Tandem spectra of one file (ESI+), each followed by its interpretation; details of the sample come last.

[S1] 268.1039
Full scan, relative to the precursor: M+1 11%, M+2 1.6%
119.036 (12, C5H3N4+), 136.062 (100, C5H6N5+), 137.059 (3), 137.065 (5)
Tentatively Adenosine, Nc1ncnc2c1ncn2C1OC(CO)C(O)C1O (C10H13N5O4, [M+H]+). RT = 4.1 min CE 15.
Candidates for C10H13N5O4 [M+H]+, with the chance of each: Adenosine, Nc1ncnc2c1ncn2C1OC(CO)C(O)C1O, p=0.65; something else, p=0.35

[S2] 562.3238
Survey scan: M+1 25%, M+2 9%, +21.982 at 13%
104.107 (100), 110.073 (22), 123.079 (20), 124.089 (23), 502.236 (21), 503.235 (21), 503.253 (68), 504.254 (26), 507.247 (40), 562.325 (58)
Neutral losses: C3H9N to 503.253. By mass alone: 104.107 C5H14NO+. Commonly read as 104.107 (choline), though other structures fit. RT = 4.3 min CE 15.

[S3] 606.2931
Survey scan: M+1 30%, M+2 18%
104.107 (58, C5H14NO+), 162.956 (4, C2H5KO4P+), 221.084 (7), 267.000 (10), 281.048 (4), 355.068 (13), 547.221 (100, C27H41KO7P+ (loss of C3H9N)), 548.223 (31), 549.225 (18, C26H41KNO7P+•), 606.294 (48, C30H50KNO7P+ (precursor))
Probably LPC 22:6, C30H50NO7P, as [M+K]+. RT = 3.9 min CE 15.

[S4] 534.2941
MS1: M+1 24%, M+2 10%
104.108 (100, C5H14NO+), 148.003 (32), 281.051 (20), 413.263 (8), 475.221 (96, C21H41KO7P+ (loss of C3H9N)), 476.226 (32), 477.222 (15), 484.246 (13), 502.258 (11), 534.297 (50, C24H50KNO7P+ (precursor))
Probably LPC 16:0, C24H50NO7P, as [M+K]+. RT = 4.7 min CE 15.

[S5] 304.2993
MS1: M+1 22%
144.103 (4), 212.238 (100, C14H30N+ (loss of C7H8)), 213.241 (18), 247.172 (6), 250.967 (6), 262.177 (15), 262.186 (7), 272.165 (4), 290.174 (4), 304.298 (63, C21H38N+ (precursor))
[M]+ of C21H38N; a weak lead is Benzododecinium, CCCCCCCCCCCC[N+](C)(C)Cc1ccccc1 or something close to it. RT = 5.6 min CE 15.
Candidates for C21H38N [M]+, with the chance of each: Benzododecinium, CCCCCCCCCCCC[N+](C)(C)Cc1ccccc1, p=0.58; something else, p=0.42

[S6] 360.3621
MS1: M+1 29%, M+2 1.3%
105.071 (8), 119.085 (14, C9H11+), 161.140 (6), 197.097 (5), 223.057 (5), 261.154 (5), 262.159 (5), 268.299 (48, C18H38N+ (loss of C7H8)), 269.299 (9), 360.363 (100, C25H46N+ (precursor))
[M]+ of C25H46N; a weak lead is Cetalkonium, CCCCCCCCCCCCCCCC[N+](C)(C)Cc1ccccc1 or something close to it. RT = 4.6 min CE 15.
Candidates for C25H46N [M]+, with the chance of each: Cetalkonium, CCCCCCCCCCCCCCCC[N+](C)(C)Cc1ccccc1, p=0.58; something else, p=0.42

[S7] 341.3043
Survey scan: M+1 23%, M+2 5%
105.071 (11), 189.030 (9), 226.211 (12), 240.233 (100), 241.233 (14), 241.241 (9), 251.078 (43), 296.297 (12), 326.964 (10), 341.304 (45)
By mass alone: 105.071 C8H9+. RT = 5.2 min CE 15.

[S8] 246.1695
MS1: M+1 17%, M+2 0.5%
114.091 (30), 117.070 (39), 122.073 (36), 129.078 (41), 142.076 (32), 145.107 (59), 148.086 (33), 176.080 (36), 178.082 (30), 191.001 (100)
Tentative composition C12H24NO4+. This scan alone may not settle the call. Much of the strong signal is not assigned to this ion. RT = 5.5 min CE 15.

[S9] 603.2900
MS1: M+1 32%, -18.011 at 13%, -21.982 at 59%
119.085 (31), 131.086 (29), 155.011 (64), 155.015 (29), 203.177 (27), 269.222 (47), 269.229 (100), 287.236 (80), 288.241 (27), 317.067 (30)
By mass alone: 131.086 C10H11+, 119.085 C9H11+. RT = 5.6 min CE 15.

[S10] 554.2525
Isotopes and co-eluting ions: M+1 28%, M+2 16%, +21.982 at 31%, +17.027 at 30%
411.224 (18), 411.235 (21, C21H40KO3S+), 429.240 (66, C24H38KO4+), 500.219 (45), 500.230 (22), 518.229 (76), 536.233 (28), 536.245 (54, C26H43KNO6S+ (loss of H2O)), 537.240 (16), 554.253 (100, C26H45KNO7S+ (precursor))
Tentative composition C26H45KNO7S+. Another ion of the same compound would help confirm this. RT = 4.8 min CE 15.

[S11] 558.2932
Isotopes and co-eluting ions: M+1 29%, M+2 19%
104.108 (100, C5H14NO+), 239.084 (14), 255.234 (14, C16H31O2+), 499.221 (65, C23H41KO7P+ (loss of C3H9N)), 500.233 (13), 501.236 (35, C23H43KO7P+ (loss of C3H7N)), 502.231 (13, C22H42KNO7P+ (loss of C4H8)), 502.248 (17), 503.255 (20, C23H45KO7P+ (loss of C3H5N)), 558.290 (20, C26H50KNO7P+ (precursor))
Probably LPC 18:2, C26H50NO7P, as [M+K]+. Another ion of the same compound would help confirm this. RT = 4.8 min CE 15.

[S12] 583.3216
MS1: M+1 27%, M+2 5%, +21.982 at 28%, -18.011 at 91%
109.102 (3), 155.010 (63, C3H8O5P+), 299.055 (5), 340.292 (5), 341.304 (100, C21H41O3+), 342.309 (21), 361.274 (7), 421.265 (4), 421.274 (3), 565.312 (4, C27H50O10P+ (loss of H2O))
A weak lead: LPI 18:0, C27H53O12P, [M+H-H2O]+. RT = 5.5 min CE 15.

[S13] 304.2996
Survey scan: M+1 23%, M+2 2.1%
212.237 (100, C14H30N+ (loss of C7H8)), 213.242 (18), 222.935 (7), 231.121 (5), 232.132 (9), 246.148 (5), 250.969 (8), 262.169 (6), 272.166 (8), 304.300 (71, C21H38N+ (precursor))
[M]+ of C21H38N; a weak lead is Benzododecinium, CCCCCCCCCCCC[N+](C)(C)Cc1ccccc1 or something close to it. Class: Benzene and substituted derivatives. RT = 5.3 min CE 15.
Candidates for C21H38N [M]+, with the chance of each: Benzododecinium, CCCCCCCCCCCC[N+](C)(C)Cc1ccccc1, p=0.35; something else, p=0.65

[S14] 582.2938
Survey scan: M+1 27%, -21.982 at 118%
104.107 (100, C5H14NO+), 445.293 (10), 523.220 (96, C25H41KO7P+ (loss of C3H9N)), 524.215 (22, C24H40KNO7P+ (loss of C4H10)), 524.229 (10, C25H42KO7P+•), 525.211 (6), 525.227 (7), 525.240 (15, C25H43KO7P+ (loss of C3H7N)), 526.245 (6), 582.296 (18, C28H50KNO7P+ (precursor))
Tentative composition C28H50KNO7P+. RT = 4.3 min CE 15.

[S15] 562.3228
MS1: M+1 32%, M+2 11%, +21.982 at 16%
104.107 (100, C5H14NO+), 123.079 (9), 124.086 (9), 263.099 (14), 503.236 (13), 503.253 (77, C23H45KO7P+ (loss of C3H9N)), 504.259 (13), 507.250 (16), 544.248 (9), 562.329 (47, C26H54KNO7P+ (precursor))
A weak lead: LPC 18:0, C26H54NO7P, [M+K]+. This scan alone may not settle the call. RT = 4.7 min CE 15.

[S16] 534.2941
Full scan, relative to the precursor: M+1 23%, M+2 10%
104.107 (100, C5H14NO+), 148.005 (21), 281.050 (17), 413.266 (16), 475.221 (94, C21H41KO7P+ (loss of C3H9N)), 476.226 (15), 484.247 (23), 502.258 (22), 520.268 (14), 534.293 (60, C24H50KNO7P+ (precursor))
Probably LPC 16:0, C24H50NO7P, as [M+K]+. RT = 3.9 min CE 15.

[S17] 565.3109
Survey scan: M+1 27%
125.002 (7), 155.011 (37, C3H8O5P+), 207.078 (6, C8H16O4P+), 295.207 (6, C21H27O+), 340.290 (7), 341.304 (100, C21H41O3+), 342.307 (30), 342.319 (9), 343.314 (9), 565.316 (6, C27H50O10P+ (precursor))
A weak lead: LPI 18:0, C27H53O12P, [M+H-2H2O]+. RT = 5.5 min CE 15.

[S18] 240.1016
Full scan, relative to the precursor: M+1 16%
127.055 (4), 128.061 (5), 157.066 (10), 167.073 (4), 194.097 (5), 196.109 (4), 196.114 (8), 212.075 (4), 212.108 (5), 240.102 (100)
Neutral losses: CO to 212.108, CH2O2 to 194.097. By mass alone: 127.055 C10H7+. RT = 5.5 min CE 15.

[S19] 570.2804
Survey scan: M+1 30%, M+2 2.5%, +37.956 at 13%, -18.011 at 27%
104.109 (37), 105.071 (34), 128.062 (53), 131.085 (41, C10H11+), 143.086 (41, C11H11+), 145.100 (74, C11H13+), 184.073 (73, C5H15NO4P+), 185.076 (48), 293.223 (39, C15H34O3P+), 385.272 (100)
The ion is C28H45NO9P+. This scan alone may not settle the call. RT = 5.1 min CE 15.

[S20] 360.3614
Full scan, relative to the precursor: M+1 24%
106.075 (8), 119.087 (8), 125.073 (6), 145.101 (7, C11H13+), 204.103 (6), 241.269 (7), 257.173 (8), 267.875 (5), 268.298 (75, C18H38N+ (loss of C7H8)), 360.362 (100, C25H46N+ (precursor))
[M]+ of C25H46N; a weak lead is Cetalkonium, CCCCCCCCCCCCCCCC[N+](C)(C)Cc1ccccc1 or something close to it. RT = 5.6 min CE 15.
Candidates for C25H46N [M]+, with the chance of each: Cetalkonium, CCCCCCCCCCCCCCCC[N+](C)(C)Cc1ccccc1, p=0.58; benzyl-diethyl-tetradecylazanium, CCCCCCCCCCCCCC[N+](CC)(CC)Cc1ccccc1, p=0.03; something else, p=0.39

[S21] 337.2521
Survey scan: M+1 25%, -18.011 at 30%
155.086 (22, C12H11+), 157.101 (21, C12H13+), 179.085 (25, C14H11+), 183.117 (27, C14H15+), 194.110 (22, C15H14+•), 209.132 (100, C16H17+), 210.136 (19), 227.144 (21, C16H19O+), 319.241 (29, C24H31+ (loss of H2O)), 337.253 (48, C24H33O+ (precursor))
Tentative composition C24H33O+. This scan alone may not settle the call. RT = 4.2 min CE 15.

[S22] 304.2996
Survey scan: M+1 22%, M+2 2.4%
159.020 (6), 182.062 (4), 212.238 (94, C14H30N+ (loss of C7H8)), 213.240 (12), 222.935 (5), 262.176 (6), 267.001 (7), 272.162 (4), 274.233 (7), 304.301 (100, C21H38N+ (precursor))
[M]+ of C21H38N; a weak lead is Benzododecinium, CCCCCCCCCCCC[N+](C)(C)Cc1ccccc1 or something close to it. RT = 4.5 min CE 15.
Candidates for C21H38N [M]+, with the chance of each: Benzododecinium, CCCCCCCCCCCC[N+](C)(C)Cc1ccccc1, p=0.58; something else, p=0.42

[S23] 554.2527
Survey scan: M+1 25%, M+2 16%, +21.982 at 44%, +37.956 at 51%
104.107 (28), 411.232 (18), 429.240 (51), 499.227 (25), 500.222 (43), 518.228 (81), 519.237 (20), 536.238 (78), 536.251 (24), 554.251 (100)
Neutral losses: 3 H2O to 500.222. By mass alone: 104.107 C5H14NO+. Commonly read as 104.107 (choline), though other structures fit. RT = 4.5 min CE 15.

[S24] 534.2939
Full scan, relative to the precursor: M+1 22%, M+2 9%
104.107 (100, C5H14NO+), 148.004 (11), 281.051 (7), 395.255 (9), 413.262 (7), 475.221 (97, C21H41KO7P+ (loss of C3H9N)), 476.225 (25), 484.245 (13), 502.258 (7), 534.294 (50, C24H50KNO7P+ (precursor))
Probably LPC 16:0, C24H50NO7P, as [M+K]+. RT = 4.4 min CE 15.

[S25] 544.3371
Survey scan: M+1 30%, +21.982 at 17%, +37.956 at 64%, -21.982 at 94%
104.108 (41, C5H14NO+), 125.000 (22, C2H6O4P+), 146.982 (6), 184.074 (100, C5H15NO4P+), 341.305 (10, C21H41O3+), 485.262 (34), 486.263 (9), 487.278 (56), 488.282 (7), 544.337 (26, C28H51NO7P+ (precursor))
Probably LPC 20:4, C28H50NO7P, as [M+H]+. RT = 3.9 min CE 15.

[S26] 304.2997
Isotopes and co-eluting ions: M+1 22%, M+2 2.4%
144.084 (5), 173.095 (4), 174.092 (4), 189.103 (5), 190.135 (3), 212.238 (100, C14H30N+ (loss of C7H8)), 213.240 (11), 213.246 (4), 246.153 (4), 304.301 (72, C21H38N+ (precursor))
[M]+ of C21H38N; a weak lead is Benzododecinium, CCCCCCCCCCCC[N+](C)(C)Cc1ccccc1 or something close to it. Class: Benzene and substituted derivatives. RT = 4.7 min CE 15.
Candidates for C21H38N [M]+, with the chance of each: Benzododecinium, CCCCCCCCCCCC[N+](C)(C)Cc1ccccc1, p=0.58; something else, p=0.42

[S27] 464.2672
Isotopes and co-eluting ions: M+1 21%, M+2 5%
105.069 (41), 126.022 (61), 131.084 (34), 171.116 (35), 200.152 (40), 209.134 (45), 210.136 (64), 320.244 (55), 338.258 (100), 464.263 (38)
By mass alone: 105.069 C8H9+. RT = 4.5 min CE 15.

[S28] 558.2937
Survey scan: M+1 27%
104.107 (100, C5H14NO+), 105.111 (6), 499.222 (70, C23H41KO7P+ (loss of C3H9N)), 500.223 (23), 501.234 (55), 502.228 (4), 502.246 (6), 503.253 (23, C23H45KO7P+ (loss of C3H5N)), 542.244 (2), 558.293 (41, C26H50KNO7P+ (precursor))
A weak lead: LPC 18:2, C26H50NO7P, [M+K]+. RT = 3.9 min CE 15.

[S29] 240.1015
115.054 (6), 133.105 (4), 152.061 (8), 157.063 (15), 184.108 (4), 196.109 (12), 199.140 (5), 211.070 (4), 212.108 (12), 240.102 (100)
Tentative composition C15H14NO2+. This scan alone may not settle the call. The spectrum may be mixed. RT = 5.8 min CE 15.

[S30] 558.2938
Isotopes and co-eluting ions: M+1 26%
104.107 (100, C5H14NO+), 105.110 (4), 472.446 (8), 499.222 (89, C23H41KO7P+ (loss of C3H9N)), 500.225 (14), 501.213 (6), 501.234 (38), 502.242 (7), 503.250 (12), 558.293 (42, C26H50KNO7P+ (precursor))
Probably LPC 18:2, C26H50NO7P, as [M+K]+. Another ion of the same compound would help confirm this. RT = 4.5 min CE 15.

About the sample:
Instrument: Waters SYNAPT G2-S
